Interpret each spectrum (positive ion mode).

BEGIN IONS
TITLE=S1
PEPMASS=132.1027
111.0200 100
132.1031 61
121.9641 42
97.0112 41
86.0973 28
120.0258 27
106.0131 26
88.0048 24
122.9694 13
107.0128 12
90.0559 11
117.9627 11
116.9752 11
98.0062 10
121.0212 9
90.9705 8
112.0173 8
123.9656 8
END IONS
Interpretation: Losses from the precursor: C3H6 to 90.0559, CH2O2 to 86.0973. Formula: undetermined. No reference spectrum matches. Elutes at 11.7 min.

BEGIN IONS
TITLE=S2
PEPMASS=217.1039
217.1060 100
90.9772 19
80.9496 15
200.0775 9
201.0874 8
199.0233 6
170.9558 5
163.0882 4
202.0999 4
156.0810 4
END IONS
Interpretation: Likely inorganic or metal-containing ion. A better scan would help confirm this. Estimated probability 0.71. Elutes at 11.7 min.

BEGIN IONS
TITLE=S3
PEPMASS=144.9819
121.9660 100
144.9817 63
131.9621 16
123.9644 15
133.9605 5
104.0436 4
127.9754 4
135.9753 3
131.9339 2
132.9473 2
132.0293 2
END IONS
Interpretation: Likely inorganic or metal-containing ion. Estimated probability 0.80. Elutes at 11.8 min.

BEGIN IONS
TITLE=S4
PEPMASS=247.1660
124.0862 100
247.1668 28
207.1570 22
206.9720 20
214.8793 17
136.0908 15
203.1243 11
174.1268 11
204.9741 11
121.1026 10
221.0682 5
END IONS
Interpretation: Composition C12H19N6+; not identified further. A better scan would help confirm this. Elutes at 11.8 min.

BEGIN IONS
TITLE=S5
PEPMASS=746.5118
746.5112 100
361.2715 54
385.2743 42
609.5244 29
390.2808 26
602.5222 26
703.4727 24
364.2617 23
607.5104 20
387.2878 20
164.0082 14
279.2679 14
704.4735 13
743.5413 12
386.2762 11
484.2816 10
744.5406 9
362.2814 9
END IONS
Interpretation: Probably PE O-38:8, C43H72NO7P, as [M+H]+. Estimated probability 0.75. Elutes at 12.2 min.
Peaks: 279.2679 C19H35O+; 361.2715 C23H37O3+; 387.2878 C25H39O3+; 484.2816 C25H43NO6P+; 602.5222 C39H70O4+•; 609.5244 C41H69O3+; 704.4735 C41H69O7P+•; 746.5112 C43H73NO7P+ (precursor)

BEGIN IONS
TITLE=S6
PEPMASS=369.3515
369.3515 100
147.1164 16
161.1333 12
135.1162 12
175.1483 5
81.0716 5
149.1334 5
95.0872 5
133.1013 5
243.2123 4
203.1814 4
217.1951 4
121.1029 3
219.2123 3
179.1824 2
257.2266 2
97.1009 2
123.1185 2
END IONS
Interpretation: Composition C27H45+; not identified further. A better scan would help confirm this. Elutes at 11.6 min.

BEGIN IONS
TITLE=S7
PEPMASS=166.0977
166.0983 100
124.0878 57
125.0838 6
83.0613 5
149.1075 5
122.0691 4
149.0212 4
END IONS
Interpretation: Likely formula C8H11N3O ([M+H]+, ion C8H12N3O+). Elutes at 11.5 min.

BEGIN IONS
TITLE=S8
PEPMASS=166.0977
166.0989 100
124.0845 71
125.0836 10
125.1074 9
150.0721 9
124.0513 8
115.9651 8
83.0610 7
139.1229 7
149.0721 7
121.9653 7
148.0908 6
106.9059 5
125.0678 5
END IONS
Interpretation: Losses from the precursor: C3H6 to 124.0513. Low-mass fragments fit 83.0610 C4H7N2+. Formula: undetermined. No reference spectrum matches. Elutes at 11.4 min.

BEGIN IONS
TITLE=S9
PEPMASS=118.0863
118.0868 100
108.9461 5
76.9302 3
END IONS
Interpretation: Ion formula probably C5H12NO2+. A better scan would help confirm this. Elutes at 11.4 min.

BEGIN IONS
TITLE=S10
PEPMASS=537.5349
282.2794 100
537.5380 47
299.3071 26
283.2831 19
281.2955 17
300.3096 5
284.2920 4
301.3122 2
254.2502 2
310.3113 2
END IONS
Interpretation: Ion formula probably C34H69N2O2+. The call may need more than this one scan. Estimated probability 0.75. Elutes at 12.0 min.
Peaks: 281.2955 C18H37N2+; 282.2794 C18H36NO+; 284.2920 C18H38NO+; 537.5380 C34H69N2O2+ (precursor)
Candidates for C34H68N2O2 [M+H]+, with the chance of each: N-[2-(hexadecanoylamino)ethyl]hexadecanamide, CCCCCCCCCCCCCCCC(=O)NCCNC(=O)CCCCCCCCCCCCCCC, p=0.42; none of these, p=0.58

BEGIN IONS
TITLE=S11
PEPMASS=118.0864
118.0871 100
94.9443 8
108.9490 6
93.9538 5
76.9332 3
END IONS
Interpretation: Composition C5H12NO2+; not identified further. Elutes at 11.9 min.

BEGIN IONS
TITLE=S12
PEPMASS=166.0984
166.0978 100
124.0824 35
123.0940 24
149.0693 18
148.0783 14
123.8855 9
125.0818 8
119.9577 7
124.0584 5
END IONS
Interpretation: Composition C8H12N3O+; not identified further. A better scan would help confirm this. Elutes at 11.3 min.

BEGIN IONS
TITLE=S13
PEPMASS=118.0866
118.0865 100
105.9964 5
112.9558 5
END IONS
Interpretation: Composition C5H12NO2+; not identified further. A better scan would help confirm this. Elutes at 11.9 min.

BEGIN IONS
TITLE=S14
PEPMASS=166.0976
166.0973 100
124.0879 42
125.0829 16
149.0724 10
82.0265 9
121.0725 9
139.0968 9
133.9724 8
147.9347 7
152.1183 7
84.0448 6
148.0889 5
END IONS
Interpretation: Ion formula probably C8H12N3O+. Elutes at 11.5 min.

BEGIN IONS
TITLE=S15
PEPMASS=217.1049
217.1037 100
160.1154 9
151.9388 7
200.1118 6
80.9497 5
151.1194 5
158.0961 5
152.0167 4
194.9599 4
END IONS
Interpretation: Likely inorganic or metal-containing ion. A better scan would help confirm this. Estimated probability 0.74. Elutes at 11.7 min.

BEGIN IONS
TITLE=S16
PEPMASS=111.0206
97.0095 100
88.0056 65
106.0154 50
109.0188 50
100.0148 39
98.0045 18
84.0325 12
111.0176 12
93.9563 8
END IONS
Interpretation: Ion formula probably C2H8O3P+. A better scan would help confirm this. Much of the strong signal is not assigned to this ion. Elutes at 11.8 min.

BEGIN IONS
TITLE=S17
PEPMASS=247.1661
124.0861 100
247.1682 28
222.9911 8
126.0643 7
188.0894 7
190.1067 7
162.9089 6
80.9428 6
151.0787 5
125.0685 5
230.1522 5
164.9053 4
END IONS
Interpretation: Composition C12H19N6+; not identified further. A better scan would help confirm this. Estimated probability 0.94. Elutes at 11.8 min.
Peaks: 124.0861 C6H10N3+; 190.1067 C9H12N5+ loss of C3H7N; 247.1682 C12H19N6+ (precursor)

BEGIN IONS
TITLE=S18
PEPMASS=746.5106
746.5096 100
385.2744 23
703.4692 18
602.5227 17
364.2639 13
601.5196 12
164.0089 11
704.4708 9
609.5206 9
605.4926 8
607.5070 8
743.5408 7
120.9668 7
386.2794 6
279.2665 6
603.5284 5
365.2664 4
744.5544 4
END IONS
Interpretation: Ion formula probably C41H74NNaO7P+. Likely class: Glycerophospholipids. Estimated probability 0.72. Elutes at 12.0 min.
Peaks: 364.2639 C25H34NO+; 601.5196 C39H69O4+; 609.5206 C39H70NaO3+; 703.4692 C39H69NaO7P+ loss of C2H5N; 746.5096 C41H74NNaO7P+ (precursor)

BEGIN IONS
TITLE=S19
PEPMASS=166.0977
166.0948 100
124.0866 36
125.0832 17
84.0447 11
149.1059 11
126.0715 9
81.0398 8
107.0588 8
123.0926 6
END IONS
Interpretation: Losses from the precursor: C2H2O to 124.0866, HNCO to 123.0926. Low-mass fragments fit 84.0447 C4H6NO+. Tentative formulas, best first: C8H12N3O+ 0.35. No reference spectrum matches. Elutes at 11.6 min.

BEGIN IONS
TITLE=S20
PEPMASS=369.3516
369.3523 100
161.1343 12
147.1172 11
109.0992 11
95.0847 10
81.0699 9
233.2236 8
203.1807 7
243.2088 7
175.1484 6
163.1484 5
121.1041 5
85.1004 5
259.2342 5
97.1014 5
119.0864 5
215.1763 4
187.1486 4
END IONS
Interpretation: Composition C27H45+; not identified further. Elutes at 11.6 min.

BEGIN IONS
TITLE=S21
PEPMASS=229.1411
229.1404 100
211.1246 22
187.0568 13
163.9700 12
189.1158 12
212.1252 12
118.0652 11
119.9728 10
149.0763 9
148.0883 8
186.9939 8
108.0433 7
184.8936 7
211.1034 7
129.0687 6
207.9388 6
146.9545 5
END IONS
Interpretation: Low-mass fragments fit 118.0652 C8H8N+. Formula: undetermined. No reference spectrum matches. Elutes at 11.6 min.

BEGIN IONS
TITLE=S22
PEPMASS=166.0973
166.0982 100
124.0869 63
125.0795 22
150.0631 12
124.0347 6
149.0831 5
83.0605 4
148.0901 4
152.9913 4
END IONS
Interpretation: Likely formula C8H11N3O ([M+H]+, ion C8H12N3O+). A better scan would help confirm this. Estimated probability 0.81. Elutes at 11.6 min.
Peaks: 83.0605 C4H7N2+ loss of C4H5NO; 124.0869 C6H10N3+ loss of C2H2O; 166.0982 C8H12N3O+ (precursor)

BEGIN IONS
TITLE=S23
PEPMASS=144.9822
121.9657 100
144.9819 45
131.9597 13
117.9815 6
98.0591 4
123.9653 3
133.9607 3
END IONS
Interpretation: Likely inorganic or metal-containing ion. Estimated probability 0.80. Elutes at 11.8 min.

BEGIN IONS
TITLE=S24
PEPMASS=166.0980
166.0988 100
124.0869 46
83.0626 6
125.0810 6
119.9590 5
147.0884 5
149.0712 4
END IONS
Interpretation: Losses from the precursor: C2H2O to 124.0869. Tentative formulas, best first: C8H12N3O+ 0.71. If right, neutral C8H11N3O, [M+H]+. If C8H12N3O+: fragment formulas: 149.0712 C8H9N2O+, 124.0869 C6H10N3+. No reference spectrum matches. Elutes at 11.7 min.

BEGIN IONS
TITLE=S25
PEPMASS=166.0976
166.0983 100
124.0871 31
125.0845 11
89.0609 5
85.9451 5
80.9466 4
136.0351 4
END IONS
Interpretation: Likely formula C8H11N3O ([M+H]+, ion C8H12N3O+). A better scan would help confirm this. Estimated probability 0.83. Elutes at 11.8 min.
Peaks: 124.0871 C6H10N3+ loss of C2H2O; 166.0983 C8H12N3O+ (precursor)

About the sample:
Organism: Mus musculus
Acquired on: Bruker impact HD (Q-TOF)
Sample metadata: time: embryonic day 15.5
Data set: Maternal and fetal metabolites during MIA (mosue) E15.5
